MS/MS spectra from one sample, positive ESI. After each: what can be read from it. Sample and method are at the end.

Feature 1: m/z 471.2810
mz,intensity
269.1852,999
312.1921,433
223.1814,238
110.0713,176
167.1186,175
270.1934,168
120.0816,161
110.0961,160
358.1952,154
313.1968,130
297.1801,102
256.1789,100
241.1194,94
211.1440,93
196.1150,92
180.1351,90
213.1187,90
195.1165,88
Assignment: Ion formula probably C22H39N4O7+. This spectrum alone may not be enough to confirm it. Elutes at 5.0 min.
Assigned peaks: m/z 110.0713 C5H8N3+ | m/z 110.0961 C7H12N+ | m/z 120.0816 C8H10N+ | m/z 167.1186 C9H15N2O+ | m/z 180.1351 C6H18N3O3+ | m/z 195.1165 C15H15+ | m/z 211.1440 C11H19N2O2+ | m/z 213.1187 C5H17N4O5+ | m/z 223.1814 C13H23N2O+ | m/z 241.1194 C11H17N2O4+ | m/z 312.1921 C15H26N3O4+ | m/z 358.1952 C16H28N3O6+

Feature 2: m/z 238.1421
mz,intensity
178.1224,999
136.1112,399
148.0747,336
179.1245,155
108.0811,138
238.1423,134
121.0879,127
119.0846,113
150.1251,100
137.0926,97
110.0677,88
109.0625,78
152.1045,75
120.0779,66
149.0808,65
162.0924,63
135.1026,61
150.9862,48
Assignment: Likely formula C13H19NO3 ([M+H]+, ion C13H20NO3+). A better scan would help confirm this. Elutes at 5.1 min.
Assigned peaks: m/z 108.0811 C7H10N+ | m/z 119.0846 C9H11+ | m/z 135.1026 C6H15O3+ | m/z 136.1112 C9H14N+ | m/z 148.0747 C9H10NO+ loss of C4H10O2 | m/z 162.0924 C10H12NO+ loss of C3H8O2 | m/z 178.1224 C11H16NO+ loss of C2H4O2 | m/z 238.1423 C13H20NO3+ (precursor)

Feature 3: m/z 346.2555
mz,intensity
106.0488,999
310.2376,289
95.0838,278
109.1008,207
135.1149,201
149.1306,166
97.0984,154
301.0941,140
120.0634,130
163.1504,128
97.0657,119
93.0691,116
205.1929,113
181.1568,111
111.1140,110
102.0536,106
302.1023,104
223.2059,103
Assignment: Ion formula probably C18H36NO5+. Elutes at 5.1 min.
Structure candidates for C18H35NO5 [M+H]+, most likely first: CCCCCCCCCCCCC(O)CC(=O)NC(CO)C(=O)O (in silico) 0.11 | not listed 0.89
Assigned peaks: m/z 93.0691 C7H9+ | m/z 95.0838 C7H11+ | m/z 97.0657 C6H9O+ | m/z 102.0536 C4H8NO2+ | m/z 106.0488 C3H8NO3+ | m/z 109.1008 C8H13+ | m/z 181.1568 C12H21O+ | m/z 205.1929 C15H25+ | m/z 223.2059 C15H27O+ | m/z 310.2376 C18H32NO3+ loss of 2 H2O

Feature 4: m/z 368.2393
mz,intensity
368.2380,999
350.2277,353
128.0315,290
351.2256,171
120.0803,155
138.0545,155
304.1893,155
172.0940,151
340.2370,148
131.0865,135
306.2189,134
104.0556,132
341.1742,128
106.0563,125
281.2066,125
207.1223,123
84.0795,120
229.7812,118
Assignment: The ion is C18H35NNaO5+. This ion alone may not settle the call. Elutes at 5.2 min.

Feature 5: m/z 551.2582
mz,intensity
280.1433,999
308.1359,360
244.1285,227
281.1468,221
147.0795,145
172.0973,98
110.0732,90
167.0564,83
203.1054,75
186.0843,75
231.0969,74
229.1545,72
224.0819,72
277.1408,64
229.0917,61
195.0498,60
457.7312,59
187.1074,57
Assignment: Likely formula C28H34N6O6 ([M+H]+, ion C28H35N6O6+). A better scan would help confirm this. Elutes at 5.2 min.
Assigned peaks: m/z 147.0795 C10H11O+ | m/z 172.0973 C8H14NO3+ | m/z 187.1074 C8H15N2O3+ | m/z 195.0498 C7H7N4O3+ | m/z 224.0819 C13H10N3O+ | m/z 229.1545 C11H21N2O3+ | m/z 244.1285 C10H18N3O4+

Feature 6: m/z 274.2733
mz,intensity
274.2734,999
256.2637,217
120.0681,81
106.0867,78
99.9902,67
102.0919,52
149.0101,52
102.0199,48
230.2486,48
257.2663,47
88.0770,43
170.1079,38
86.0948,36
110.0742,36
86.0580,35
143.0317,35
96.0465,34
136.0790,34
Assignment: Ion formula probably C16H36NO2+. Elutes at 5.3 min.

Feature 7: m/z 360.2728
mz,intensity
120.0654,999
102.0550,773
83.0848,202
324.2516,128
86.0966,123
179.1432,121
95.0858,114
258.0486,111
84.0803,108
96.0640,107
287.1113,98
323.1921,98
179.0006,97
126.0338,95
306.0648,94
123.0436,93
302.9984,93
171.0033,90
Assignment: Likely formula C19H37NO5 ([M+H]+, ion C19H38NO5+). A better scan would help confirm this. Elutes at 5.3 min.
Assigned peaks: m/z 83.0848 C6H11+ | m/z 84.0803 C5H10N+ | m/z 86.0966 C5H12N+ | m/z 95.0858 C7H11+ | m/z 102.0550 C4H8NO2+ | m/z 120.0654 C4H10NO3+ | m/z 123.0436 C7H7O2+ | m/z 179.1432 C12H19O+ | m/z 324.2516 C19H34NO3+ loss of 2 H2O

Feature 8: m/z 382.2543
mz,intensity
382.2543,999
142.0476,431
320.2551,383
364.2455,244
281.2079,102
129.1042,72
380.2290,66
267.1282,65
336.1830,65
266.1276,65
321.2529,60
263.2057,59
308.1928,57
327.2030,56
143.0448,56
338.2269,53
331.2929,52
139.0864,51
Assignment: Ion formula probably C19H37NNaO5+. Elutes at 5.4 min.
Structure candidates for C19H37NO5 [M+Na]+, most likely first: CCCCCCCCCCCCC(O)CC(=O)NC(C(=O)O)C(C)O (in silico) 0.13 | not listed 0.87
Assigned peaks: m/z 142.0476 C4H9NNaO3+ | m/z 281.2079 C15H30NaO3+ | m/z 320.2551 C18H35NNaO2+ loss of CH2O3 | m/z 338.2269 C17H33NNaO4+ loss of C2H4O | m/z 364.2455 C19H35NNaO4+ loss of H2O | m/z 382.2543 C19H37NNaO5+ (precursor)

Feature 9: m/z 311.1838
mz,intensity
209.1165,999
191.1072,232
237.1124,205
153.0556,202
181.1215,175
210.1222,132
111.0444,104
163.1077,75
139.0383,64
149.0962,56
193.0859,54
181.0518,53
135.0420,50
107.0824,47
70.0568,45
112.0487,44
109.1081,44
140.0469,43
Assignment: Likely formula C17H26O5 ([M+H]+, ion C17H27O5+). Elutes at 5.6 min.
Assigned peaks: m/z 111.0444 C6H7O2+ | m/z 139.0383 C7H7O3+ | m/z 149.0962 C10H13O+ | m/z 153.0556 C8H9O3+ | m/z 181.0518 C9H9O4+ | m/z 181.1215 C11H17O2+ | m/z 191.1072 C12H15O2+ | m/z 193.0859 C11H13O3+ | m/z 209.1165 C12H17O3+ | m/z 237.1124 C13H17O4+ loss of C4H10O

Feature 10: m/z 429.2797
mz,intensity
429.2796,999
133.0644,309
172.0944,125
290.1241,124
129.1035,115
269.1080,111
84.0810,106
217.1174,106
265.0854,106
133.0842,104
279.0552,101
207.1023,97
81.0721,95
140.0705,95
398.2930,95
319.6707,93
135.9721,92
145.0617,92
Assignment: Low-mass fragments fit 84.0810 C5H10N+. Possible markers: 84.0810 (lysine or pipecolate immonium). Elutes at 5.6 min.

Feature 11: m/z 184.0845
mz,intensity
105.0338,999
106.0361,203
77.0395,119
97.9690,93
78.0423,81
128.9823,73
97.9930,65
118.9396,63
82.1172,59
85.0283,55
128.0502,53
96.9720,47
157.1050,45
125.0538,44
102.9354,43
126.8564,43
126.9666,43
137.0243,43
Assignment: [M+H]+ of C13H10O; best candidate, uncertain: Benzophenone, O=C(c1ccccc1)c1ccccc1. The selected precursor is its M+1 isotope peak. Elutes at 5.8 min.

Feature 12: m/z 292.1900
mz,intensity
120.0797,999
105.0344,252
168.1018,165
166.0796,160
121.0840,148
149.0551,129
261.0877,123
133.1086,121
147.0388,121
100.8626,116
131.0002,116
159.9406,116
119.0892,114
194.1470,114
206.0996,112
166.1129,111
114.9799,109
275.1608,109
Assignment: Ion formula probably C17H26NO3+. Some main peaks are unassigned, so the spectrum may be mixed. Elutes at 5.8 min.

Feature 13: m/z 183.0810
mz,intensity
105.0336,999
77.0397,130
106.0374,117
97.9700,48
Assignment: [M+H]+ of C13H10O; best candidate, uncertain: Benzophenone, O=C(c1ccccc1)c1ccccc1. A better scan would help confirm this. Elutes at 5.8 min.
Structure candidates for C13H10O [M+H]+, most likely first: Benzophenone, O=C(c1ccccc1)c1ccccc1 0.57 | Carlina oxide, C(#Cc1ccco1)Cc1ccccc1 0.03 | not listed 0.40
Assigned peaks: m/z 77.0397 C6H5+ | m/z 105.0336 C7H5O+ loss of C6H6

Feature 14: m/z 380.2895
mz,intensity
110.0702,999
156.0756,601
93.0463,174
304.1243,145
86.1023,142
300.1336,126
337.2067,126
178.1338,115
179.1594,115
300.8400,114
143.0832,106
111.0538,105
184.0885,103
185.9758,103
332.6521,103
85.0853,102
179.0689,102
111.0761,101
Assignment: Ion formula probably C21H38N3O3+. Class: Carboxylic acids and derivatives. Elutes at 5.9 min.
Structure candidates for C21H37N3O3 [M+H]+, most likely first: His-C15:0, CCCCCCCCCCCCCCC(=O)NC(Cc1ncc[nH]1)C(=O)O 0.16 | not listed 0.84
Assigned peaks: m/z 93.0463 C5H5N2+ | m/z 110.0702 C5H8N3+ | m/z 111.0538 C5H7N2O+ | m/z 143.0832 C6H11N2O2+ | m/z 156.0756 C6H10N3O2+ | m/z 178.1338 C10H16N3+

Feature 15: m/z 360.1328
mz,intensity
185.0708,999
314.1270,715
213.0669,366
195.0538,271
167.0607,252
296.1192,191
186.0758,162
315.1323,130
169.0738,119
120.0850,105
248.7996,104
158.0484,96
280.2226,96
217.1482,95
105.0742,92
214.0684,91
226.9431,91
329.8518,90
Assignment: Ion formula probably C21H18N3O3+. Elutes at 6.1 min.
Structure candidates for C21H17N3O3 [M+H]+, most likely first: O=C(NC(Cc1ccccc1)C(=O)O)c1cc2c(cn1)[nH]c1ccccc12 0.06 | O=C(NC(Cc1ccccc1)C(=O)O)c1nccc2c1[nH]c1ccccc12 0.06 | not listed 0.88
Assigned peaks: m/z 167.0607 C11H7N2+ | m/z 185.0708 C11H9N2O+ | m/z 195.0538 C12H7N2O+ | m/z 213.0669 C12H9N2O2+ | m/z 296.1192 C20H14N3+ loss of CH2O2 + H2O | m/z 314.1270 C20H16N3O+ loss of CH2O2

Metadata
Source given for the study: environmental samples
MS platform: maXis
Preparation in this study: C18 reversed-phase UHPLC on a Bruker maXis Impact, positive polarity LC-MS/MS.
Material: bacterial isolate
Setting: cave
Title: Cave Bacteria Metabolic Profiling
Repository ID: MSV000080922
